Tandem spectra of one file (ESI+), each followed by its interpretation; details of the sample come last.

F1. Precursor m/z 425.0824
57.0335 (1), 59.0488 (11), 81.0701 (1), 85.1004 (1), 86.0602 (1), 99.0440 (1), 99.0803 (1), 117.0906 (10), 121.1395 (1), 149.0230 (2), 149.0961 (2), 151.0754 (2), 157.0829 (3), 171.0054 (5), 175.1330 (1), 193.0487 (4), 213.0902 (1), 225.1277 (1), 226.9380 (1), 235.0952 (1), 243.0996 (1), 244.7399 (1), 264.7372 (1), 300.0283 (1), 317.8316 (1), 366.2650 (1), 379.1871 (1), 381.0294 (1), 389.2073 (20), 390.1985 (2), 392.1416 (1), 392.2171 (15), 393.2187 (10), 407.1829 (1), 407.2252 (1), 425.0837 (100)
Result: Best ion formula, uncertain: C20H18NaO9+. It comes off at 651 s.

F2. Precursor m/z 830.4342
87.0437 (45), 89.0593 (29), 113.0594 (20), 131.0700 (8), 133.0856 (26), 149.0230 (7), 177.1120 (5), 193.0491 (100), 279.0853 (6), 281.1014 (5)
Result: Low-mass fragments fit 133.0856 C6H13O3+, 131.0700 C6H11O3+, 113.0594 C6H9O2+, 89.0593 C4H9O2+, 87.0437 C4H7O2+. Possible markers: 133.0856 (polyethylene glycol unit), 89.0593 (polyethylene glycol unit). No confident formula. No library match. It comes off at 641 s.

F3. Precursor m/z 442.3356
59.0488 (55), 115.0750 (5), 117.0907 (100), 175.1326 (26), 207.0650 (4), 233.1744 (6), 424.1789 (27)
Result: Likely PPG (7), CC(O)COC(C)COC(C)COC(C)COC(C)COC(C)COC(C)CO (C21H44O8, [M+NH4]+). Class: Organooxygen compounds. It comes off at 657 s.
Candidates for C21H44O8 [M+NH4]+, with the chance of each: PPG (7), CC(O)COC(C)COC(C)COC(C)COC(C)COC(C)COC(C)CO (84%) | CC(O)COCC(C)OCC(C)OCC(C)OCC(C)OCC(C)OCC(C)O (3%) | something else (13%)
Fragment ions: 59.0488 = C3H7O+ | 115.0750 = C6H11O2+ | 117.0907 = C6H13O2+ | 175.1326 = C9H19O3+ | 233.1744 = C12H25O4+

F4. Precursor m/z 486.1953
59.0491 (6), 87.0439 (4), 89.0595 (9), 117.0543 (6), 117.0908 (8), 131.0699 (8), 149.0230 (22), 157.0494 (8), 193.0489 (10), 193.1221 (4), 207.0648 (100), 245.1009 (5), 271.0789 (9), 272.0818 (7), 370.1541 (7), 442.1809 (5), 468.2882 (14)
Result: Likely formula C22H28O11 ([M+NH4]+, ion C22H32NO11+). It comes off at 670 s.
Fragment ions: 59.0491 = C3H7O+ | 87.0439 = C4H7O2+ | 89.0595 = C4H9O2+ | 117.0543 = C5H9O3+ | 117.0908 = C6H13O2+ | 131.0699 = C6H11O3+ | 149.0230 = C8H5O3+ | 157.0494 = C7H9O4+ | 193.0489 = C10H9O4+ | 193.1221 = C12H17O2+ | 207.0648 = C11H11O4+ | 245.1009 = C11H17O6+

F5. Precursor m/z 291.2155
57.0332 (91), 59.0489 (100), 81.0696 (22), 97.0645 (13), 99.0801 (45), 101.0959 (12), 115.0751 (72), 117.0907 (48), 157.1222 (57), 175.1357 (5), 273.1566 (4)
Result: [M+H]+ of C15H30O5; a weak lead is C=CCOCC(C)OCC(C)OCC(C)OCC(C)O or something close to it. It comes off at 665 s.
Candidates for C15H30O5 [M+H]+, with the chance of each: C=CCOCC(C)OCC(C)OCC(C)OCC(C)O (40%) | 2-[2-[2-(2-prop-2-enoxypropoxy)propoxy]propoxy]propan-1-ol, C=CCOC(C)COC(C)COC(C)COC(C)CO (18%) | something else (42%)
Fragment ions: 57.0332 = C3H5O+ | 59.0489 = C3H7O+ | 81.0696 = C6H9+ | 97.0645 = C6H9O+ | 99.0801 = C6H11O+ | 101.0959 = C6H13O+ | 115.0751 = C6H11O2+ | 117.0907 = C6H13O2+ | 157.1222 = C9H17O2+

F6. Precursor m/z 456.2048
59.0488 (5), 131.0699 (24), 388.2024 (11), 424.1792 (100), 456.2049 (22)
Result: Neutral losses: CH4O to 424.1792. Low-mass fragments fit 131.0699 C6H11O3+, 59.0488 C3H7O+. No confident formula. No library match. It comes off at 672 s.

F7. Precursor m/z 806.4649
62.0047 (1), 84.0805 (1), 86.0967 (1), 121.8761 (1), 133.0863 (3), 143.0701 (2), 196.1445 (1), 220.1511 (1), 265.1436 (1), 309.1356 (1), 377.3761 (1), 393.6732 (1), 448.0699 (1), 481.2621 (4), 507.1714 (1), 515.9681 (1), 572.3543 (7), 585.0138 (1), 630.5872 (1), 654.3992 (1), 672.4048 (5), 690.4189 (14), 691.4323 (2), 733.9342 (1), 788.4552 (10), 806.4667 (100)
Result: Neutral losses: H2O to 788.4552. Low-mass fragments fit 143.0701 C7H11O3+, 86.0967 C5H12N+, 84.0805 C5H10N+. No confident formula. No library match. It comes off at 647 s.

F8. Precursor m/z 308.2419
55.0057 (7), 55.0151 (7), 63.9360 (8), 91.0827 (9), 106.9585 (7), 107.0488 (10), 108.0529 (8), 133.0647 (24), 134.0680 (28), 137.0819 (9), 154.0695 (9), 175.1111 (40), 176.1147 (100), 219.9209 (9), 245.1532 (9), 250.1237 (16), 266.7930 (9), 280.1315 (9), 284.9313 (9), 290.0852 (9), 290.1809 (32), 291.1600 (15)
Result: Low-mass fragments fit 107.0488 C7H7O+. No confident formula. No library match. It comes off at 668 s.

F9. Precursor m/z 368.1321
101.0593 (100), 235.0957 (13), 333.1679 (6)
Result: Tentative formulas, best first: C17H22NO8+ (score 0.62, explains 48%). If C17H22NO8+: main product ions: 235.0957 C13H15O4+, 101.0593 C5H9O2+. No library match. It comes off at 655 s.

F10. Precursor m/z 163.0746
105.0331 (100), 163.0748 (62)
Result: Likely formula C10H10O2 ([M+H]+, ion C10H11O2+). A better scan would help confirm this. It comes off at 641 s.
Candidates for C10H10O2 [M+H]+, with the chance of each: Benzoylacetone, CC(=O)CC(=O)c1ccccc1 (31%) | Allyl benzoate, C=CCOC(=O)c1ccccc1 (13%) | 1-(7-methoxycyclohepta-1,3,4,6-tetraen-1-yl)ethanone, COC1=CC=C=CC=C1C(C)=O (11%) | something else (45%)
Fragment ions: 105.0331 = C7H5O+ (C3H6O lost) | 163.0748 = C10H11O2+ (precursor)

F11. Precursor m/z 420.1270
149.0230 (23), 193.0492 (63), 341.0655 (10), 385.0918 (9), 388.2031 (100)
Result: The ion is C20H22NO9+. A better scan would help confirm this. Much of the strong signal is not assigned to this ion. It comes off at 650 s.

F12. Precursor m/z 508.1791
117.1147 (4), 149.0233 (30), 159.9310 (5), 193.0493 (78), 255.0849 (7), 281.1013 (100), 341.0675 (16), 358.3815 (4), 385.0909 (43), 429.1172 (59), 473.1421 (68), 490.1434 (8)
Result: [M+NH4]+ of C24H26O11; a weak lead is O=C(OCCO)c1ccc(C(=O)OCCOC(=O)c2ccc(C(=O)OCCOCCO)cc2)cc1 or something close to it. It comes off at 673 s.
Candidates for C24H26O11 [M+NH4]+, with the chance of each: O=C(OCCO)c1ccc(C(=O)OCCOC(=O)c2ccc(C(=O)OCCOCCO)cc2)cc1 (13%) | something else (87%)
Fragment ions: 149.0233 = C8H5O3+ | 193.0493 = C10H9O4+ | 255.0849 = C12H15O6+ | 281.1013 = C14H17O6+ | 429.1172 = C22H21O9+ (C2H9NO2 lost) | 473.1421 = C24H25O10+ (H2O + NH3 lost)

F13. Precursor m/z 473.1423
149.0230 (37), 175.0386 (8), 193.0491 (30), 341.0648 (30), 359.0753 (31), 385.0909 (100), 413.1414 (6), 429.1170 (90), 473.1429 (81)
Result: [M+H]+ of C24H24O10; a weak lead is O=C1OCCOCCOC(=O)c2cccc(c2)C(=O)OCCOCCOC(=O)c2cccc1c2 or something close to it. Class: Carboxylic acids and derivatives. It comes off at 673 s.
Candidates for C24H24O10 [M+H]+, with the chance of each: O=C1OCCOCCOC(=O)c2ccc(cc2)C(=O)OCCOCCOC(=O)c2ccc1cc2 (30%) | O=C1OCCOCCOC(=O)c2cccc(c2)C(=O)OCCOCCOC(=O)c2cccc1c2 (10%) | O=C1OCCOCCOC(=O)c2ccccc2C(=O)OCCOCCOC(=O)c2ccccc21 (5%) | something else (55%)
Fragment ions: 149.0230 = C8H5O3+ | 175.0386 = C10H7O3+ | 193.0491 = C10H9O4+ | 341.0648 = C18H13O7+ | 359.0753 = C18H15O8+ | 385.0909 = C20H17O8+ (C4H8O2 lost) | 429.1170 = C22H21O9+ (C2H4O lost) | 473.1429 = C24H25O10+ (precursor)

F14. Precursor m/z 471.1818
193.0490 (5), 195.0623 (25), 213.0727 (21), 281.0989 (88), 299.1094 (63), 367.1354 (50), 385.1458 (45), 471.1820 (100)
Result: Likely CC(O)CC(=O)OC(C)CC(=O)OC(C)CC(=O)OC(C)CC(=O)OC(C)CC(=O)O (C20H32O11, [M+Na]+). It comes off at 657 s.
Candidates for C20H32O11 [M+Na]+, with the chance of each: CC(O)CC(=O)OC(C)CC(=O)OC(C)CC(=O)OC(C)CC(=O)OC(C)CC(=O)O (78%) | something else (22%)
Fragment ions: 193.0490 = C10H9O4+ | 195.0623 = C8H12NaO4+ | 213.0727 = C8H14NaO5+ | 281.0989 = C12H18NaO6+ | 299.1094 = C12H20NaO7+ | 367.1354 = C16H24NaO8+ | 385.1458 = C16H26NaO9+ (C4H6O2 lost) | 471.1820 = C20H32NaO11+ (precursor)

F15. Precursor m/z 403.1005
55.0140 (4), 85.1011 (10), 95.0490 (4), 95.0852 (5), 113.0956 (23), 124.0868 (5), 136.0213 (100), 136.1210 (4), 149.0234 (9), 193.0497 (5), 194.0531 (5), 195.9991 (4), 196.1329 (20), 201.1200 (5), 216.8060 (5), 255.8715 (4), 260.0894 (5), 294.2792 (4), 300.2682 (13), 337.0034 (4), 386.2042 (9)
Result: Best ion formula, uncertain: C20H19O9+. A better scan would help confirm this. Much of the strong signal is not assigned to this ion. It comes off at 651 s.

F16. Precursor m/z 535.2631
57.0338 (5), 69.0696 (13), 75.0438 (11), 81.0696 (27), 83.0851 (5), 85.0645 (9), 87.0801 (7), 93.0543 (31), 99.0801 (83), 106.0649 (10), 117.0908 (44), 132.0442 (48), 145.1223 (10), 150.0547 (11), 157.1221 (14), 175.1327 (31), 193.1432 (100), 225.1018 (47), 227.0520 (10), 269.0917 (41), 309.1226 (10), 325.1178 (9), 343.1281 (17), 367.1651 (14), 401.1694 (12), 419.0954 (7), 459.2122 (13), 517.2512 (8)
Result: Likely formula C27H38N2O9 ([M+H]+, ion C27H39N2O9+). It comes off at 667 s.
Fragment ions: 57.0338 = C3H5O+ | 69.0696 = C5H9+ | 75.0438 = C3H7O2+ | 81.0696 = C6H9+ | 83.0851 = C6H11+ | 85.0645 = C5H9O+ | 87.0801 = C5H11O+ | 93.0543 = C3H9O3+ | 99.0801 = C6H11O+ | 106.0649 = C7H8N+ | 117.0908 = C6H13O2+ | 132.0442 = C8H6NO+ | 145.1223 = C8H17O2+ | 150.0547 = C8H8NO2+ | 157.1221 = C9H17O2+ | 175.1327 = C9H19O3+ | 193.1432 = C9H21O4+ | 225.1018 = C14H13N2O+ | 269.0917 = C15H13N2O3+ | 343.1281 = C18H19N2O5+ | 401.1694 = C21H25N2O6+ | 459.2122 = C24H31N2O7+ (C3H8O2 lost) | 517.2512 = C27H37N2O8+ (H2O lost)

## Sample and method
Source given for the study: environmental samples
MS platform: LTQ Orbitrap Elite
Material: bulk seawater dissolved organic matter
Extract: solid phase extraction, PPL 200 mg
Data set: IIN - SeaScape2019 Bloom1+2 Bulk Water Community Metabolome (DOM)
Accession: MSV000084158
